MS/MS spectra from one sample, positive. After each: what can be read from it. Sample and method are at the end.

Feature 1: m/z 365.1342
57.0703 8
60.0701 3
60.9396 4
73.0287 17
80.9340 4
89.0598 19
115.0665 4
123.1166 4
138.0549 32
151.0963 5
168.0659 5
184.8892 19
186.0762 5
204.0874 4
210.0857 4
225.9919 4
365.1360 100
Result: Composition C20H22NaO5+; not identified further. Another ion of the same compound would help confirm this. It comes off at 5.5 min.

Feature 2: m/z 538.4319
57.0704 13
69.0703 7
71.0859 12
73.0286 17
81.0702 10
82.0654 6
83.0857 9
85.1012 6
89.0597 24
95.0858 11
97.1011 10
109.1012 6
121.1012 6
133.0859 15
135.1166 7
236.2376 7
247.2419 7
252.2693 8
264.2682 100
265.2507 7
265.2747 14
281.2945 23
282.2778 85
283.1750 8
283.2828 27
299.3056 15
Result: Best ion formula, uncertain: C28H60NO8+. This scan alone may not settle the call. It comes off at 5.5 min.
Peak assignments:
- 57.0704: C4H9+
- 69.0703: C5H9+
- 71.0859: C5H11+
- 73.0286: C3H5O2+
- 81.0702: C6H9+
- 83.0857: C6H11+
- 85.1012: C6H13+
- 95.0858: C7H11+
- 97.1011: C7H13+
- 109.1012: C8H13+
- 121.1012: C9H13+
- 135.1166: C10H15+
- 236.2376: C16H30N+
- 247.2419: C18H31+
- 252.2693: C17H34N+
- 264.2682: C18H34N+
- 265.2507: C18H33O+
- 282.2778: C18H36NO+
- 283.1750: C12H27O7+

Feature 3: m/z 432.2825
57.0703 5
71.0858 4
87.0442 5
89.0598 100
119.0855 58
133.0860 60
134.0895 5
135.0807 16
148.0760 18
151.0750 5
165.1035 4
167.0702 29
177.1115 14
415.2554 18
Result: Likely Nonaethylene glycol, OCCOCCOCCOCCOCCOCCOCCOCCOCCO (C18H38O10, [M+NH4]+). Class: Organooxygen compounds. It comes off at 5.5 min.
Candidates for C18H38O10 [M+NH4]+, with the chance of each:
- 0.89 Nonaethylene glycol, OCCOCCOCCOCCOCCOCCOCCOCCOCCO
- 0.11 something else
Peak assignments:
- 57.0703: C4H9+
- 71.0858: C5H11+
- 87.0442: C4H7O2+
- 89.0598: C4H9O2+ from *CCOCCO
- 119.0855: C9H11+
- 133.0860: C6H13O3+ from *CCOCCOCCO
- 135.0807: C9H11O+
- 151.0750: C9H11O2+
- 167.0702: C9H11O3+
- 177.1115: C8H17O4+ from *CCOCCOCCOCCO
- 415.2554: C18H39O10+

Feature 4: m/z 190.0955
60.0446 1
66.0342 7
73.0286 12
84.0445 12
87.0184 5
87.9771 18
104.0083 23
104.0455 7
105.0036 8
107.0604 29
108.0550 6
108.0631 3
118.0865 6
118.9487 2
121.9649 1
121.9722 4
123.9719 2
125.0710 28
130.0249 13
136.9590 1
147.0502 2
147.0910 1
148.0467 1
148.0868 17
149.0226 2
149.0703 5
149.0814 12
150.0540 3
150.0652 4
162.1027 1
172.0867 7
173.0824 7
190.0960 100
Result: Small ions: 118.0865 C5H12NO2+, 84.0445 C4H6NO+, 66.0342 C4H4N+. Commonly read as 84.0445 (glutamate or glutamine fragment), though other structures fit. It comes off at 5.5 min.

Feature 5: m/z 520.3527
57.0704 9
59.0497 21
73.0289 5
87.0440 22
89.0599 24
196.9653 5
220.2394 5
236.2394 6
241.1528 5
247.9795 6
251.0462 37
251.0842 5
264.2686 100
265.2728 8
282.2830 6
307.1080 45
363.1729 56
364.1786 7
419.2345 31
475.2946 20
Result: Best ion formula, uncertain: C30H51NO4P+. This scan alone may not settle the call. It comes off at 5.5 min.
Peak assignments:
- 57.0704: C4H9+
- 59.0497: C3H7O+
- 251.0462: C12H12O4P+
- 264.2686: C18H34N+
- 307.1080: C16H20O4P+
- 363.1729: C20H28O4P+
- 419.2345: C24H36O4P+
- 475.2946: C28H44O4P+

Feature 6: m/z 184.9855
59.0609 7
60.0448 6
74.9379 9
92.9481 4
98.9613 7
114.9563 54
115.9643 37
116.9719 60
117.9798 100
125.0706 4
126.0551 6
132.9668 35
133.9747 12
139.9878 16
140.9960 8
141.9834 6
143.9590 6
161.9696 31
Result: Likely inorganic or metal-containing ion. It comes off at 5.6 min.

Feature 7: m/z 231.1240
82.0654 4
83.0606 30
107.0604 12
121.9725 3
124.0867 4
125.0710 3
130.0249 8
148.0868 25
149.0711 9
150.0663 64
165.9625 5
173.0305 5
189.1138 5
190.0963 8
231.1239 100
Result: Likely formula C12H14N4O ([M+H]+, ion C12H15N4O+). This scan alone may not settle the call. It comes off at 5.6 min.
Peak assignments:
- 82.0654: C5H8N+
- 83.0606: C4H7N2+
- 107.0604: C6H7N2+
- 124.0867: C6H10N3+
- 125.0710: C6H9N2O+
- 148.0868: C8H10N3+
- 149.0711: C8H9N2O+
- 150.0663: C7H8N3O+
- 189.1138: C10H13N4+
- 190.0963: C10H12N3O+
- 231.1239: C12H15N4O+ (precursor)

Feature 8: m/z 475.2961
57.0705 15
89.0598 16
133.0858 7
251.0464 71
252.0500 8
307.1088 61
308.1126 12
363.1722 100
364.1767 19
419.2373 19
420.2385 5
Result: Likely formula C28H43O4P ([M+H]+, ion C28H44O4P+). Class: Organic phosphoric acids and derivatives. It comes off at 5.6 min.
Candidates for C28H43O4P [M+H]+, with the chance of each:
- 0.30 bis(2,4-ditert-butylphenyl) hydrogen phosphate, CC(C)(C)c1ccc(OP(=O)(O)Oc2ccc(C(C)(C)C)cc2C(C)(C)C)c(C(C)(C)C)c1
- 0.07 bis(2,6-ditert-butylphenyl) hydrogen phosphate, CC(C)(C)c1cccc(C(C)(C)C)c1OP(=O)(O)Oc1c(C(C)(C)C)cccc1C(C)(C)C
- 0.04 CC(C)(C)CC(C)(C)c1ccc(OP(=O)(O)Oc2ccc(C(C)(C)CC(C)(C)C)cc2)cc1
- 0.03 bis(3,5-ditert-butylphenyl) hydrogen phosphate, CC(C)(C)c1cc(OP(=O)(O)Oc2cc(C(C)(C)C)cc(C(C)(C)C)c2)cc(C(C)(C)C)c1
- 0.56 something else
Peak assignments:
- 57.0705: C4H9+
- 251.0464: C12H12O4P+
- 307.1088: C16H20O4P+
- 363.1722: C20H28O4P+
- 419.2373: C24H36O4P+

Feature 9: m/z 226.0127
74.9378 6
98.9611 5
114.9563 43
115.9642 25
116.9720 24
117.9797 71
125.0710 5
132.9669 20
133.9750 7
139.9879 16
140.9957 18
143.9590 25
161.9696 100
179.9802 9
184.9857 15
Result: Likely inorganic or metal-containing ion. It comes off at 5.6 min.

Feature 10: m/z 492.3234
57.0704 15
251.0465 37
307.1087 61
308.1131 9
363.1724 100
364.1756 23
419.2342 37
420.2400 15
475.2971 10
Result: Tentatively bis(2,4-ditert-butylphenyl) hydrogen phosphate, CC(C)(C)c1ccc(OP(=O)(O)Oc2ccc(C(C)(C)C)cc2C(C)(C)C)c(C(C)(C)C)c1 (C28H43O4P, [M+NH4]+). Class: Organic phosphoric acids and derivatives. It comes off at 5.6 min.
Candidates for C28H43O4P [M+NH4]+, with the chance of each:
- 0.64 bis(2,4-ditert-butylphenyl) hydrogen phosphate, CC(C)(C)c1ccc(OP(=O)(O)Oc2ccc(C(C)(C)C)cc2C(C)(C)C)c(C(C)(C)C)c1
- 0.04 bis(2,6-ditert-butylphenyl) hydrogen phosphate, CC(C)(C)c1cccc(C(C)(C)C)c1OP(=O)(O)Oc1c(C(C)(C)C)cccc1C(C)(C)C
- 0.03 bis(3,5-ditert-butylphenyl) hydrogen phosphate, CC(C)(C)c1cc(OP(=O)(O)Oc2cc(C(C)(C)C)cc(C(C)(C)C)c2)cc(C(C)(C)C)c1
- 0.29 something else
Peak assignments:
- 57.0704: C4H9+
- 251.0465: C12H12O4P+
- 307.1087: C16H20O4P+
- 363.1724: C20H28O4P+
- 419.2342: C24H36O4P+
- 475.2971: C28H44O4P+

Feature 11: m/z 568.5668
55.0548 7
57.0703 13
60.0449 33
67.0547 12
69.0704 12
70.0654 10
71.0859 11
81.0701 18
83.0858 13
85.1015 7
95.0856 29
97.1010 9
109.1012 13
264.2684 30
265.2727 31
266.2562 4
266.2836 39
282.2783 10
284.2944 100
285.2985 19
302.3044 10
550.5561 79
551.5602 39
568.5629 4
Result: Likely the lipid Cer 36:0;O2 (C36H73NO3, [M+H]+). It comes off at 5.6 min.
Peak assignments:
- 55.0548: C4H7+
- 57.0703: C4H9+
- 60.0449: C2H6NO+
- 67.0547: C5H7+
- 69.0704: C5H9+
- 70.0654: C4H8N+
- 71.0859: C5H11+
- 81.0701: C6H9+
- 83.0858: C6H11+
- 85.1015: C6H13+
- 95.0856: C7H11+
- 97.1010: C7H13+
- 109.1012: C8H13+
- 264.2684: C18H34N+
- 266.2836: C18H36N+
- 282.2783: C18H36NO+
- 284.2944: C18H38NO+
- 302.3044: C18H40NO2+
- 550.5561: C36H72NO2+
- 568.5629: C36H74NO3+ (precursor)

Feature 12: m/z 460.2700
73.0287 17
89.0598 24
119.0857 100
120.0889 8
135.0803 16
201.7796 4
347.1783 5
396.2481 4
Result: Small ions: 119.0857 C9H11+, 89.0598 C4H9O2+, 73.0287 C3H5O2+. Commonly read as 89.0598 (polyethylene glycol unit), though other structures fit. It comes off at 5.7 min.

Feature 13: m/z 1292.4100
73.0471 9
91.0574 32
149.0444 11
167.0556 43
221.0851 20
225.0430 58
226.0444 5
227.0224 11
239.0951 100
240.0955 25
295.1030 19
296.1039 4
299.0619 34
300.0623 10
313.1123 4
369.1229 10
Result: Likely siloxane background ion. It comes off at 5.8 min.

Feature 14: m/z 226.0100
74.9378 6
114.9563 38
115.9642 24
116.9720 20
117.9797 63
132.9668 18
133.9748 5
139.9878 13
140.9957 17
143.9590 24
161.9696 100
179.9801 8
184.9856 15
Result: Likely inorganic or metal-containing ion. It comes off at 5.8 min.

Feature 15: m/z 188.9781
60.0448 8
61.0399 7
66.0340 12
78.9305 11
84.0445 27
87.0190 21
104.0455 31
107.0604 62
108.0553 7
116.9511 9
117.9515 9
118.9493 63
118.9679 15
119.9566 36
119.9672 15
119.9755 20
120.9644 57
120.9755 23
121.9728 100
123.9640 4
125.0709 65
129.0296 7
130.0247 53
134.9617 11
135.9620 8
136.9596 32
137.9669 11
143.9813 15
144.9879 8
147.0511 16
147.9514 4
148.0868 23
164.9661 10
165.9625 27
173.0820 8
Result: Likely inorganic or metal-containing ion. This scan alone may not settle the call. It comes off at 5.9 min.

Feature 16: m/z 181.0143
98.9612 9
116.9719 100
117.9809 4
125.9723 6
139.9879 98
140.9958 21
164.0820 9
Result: Likely inorganic or metal-containing ion. It comes off at 5.9 min.

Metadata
Sample origin: Homo sapiens
Instrument: Q Exactive
Study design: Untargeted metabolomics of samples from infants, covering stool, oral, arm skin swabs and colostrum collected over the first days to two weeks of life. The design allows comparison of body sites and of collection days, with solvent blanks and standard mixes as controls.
Extract: ethanol-water (9:1)
Run type: standard
Method: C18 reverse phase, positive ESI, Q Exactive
Tags: SEED, untargeted metabolomics, fecal
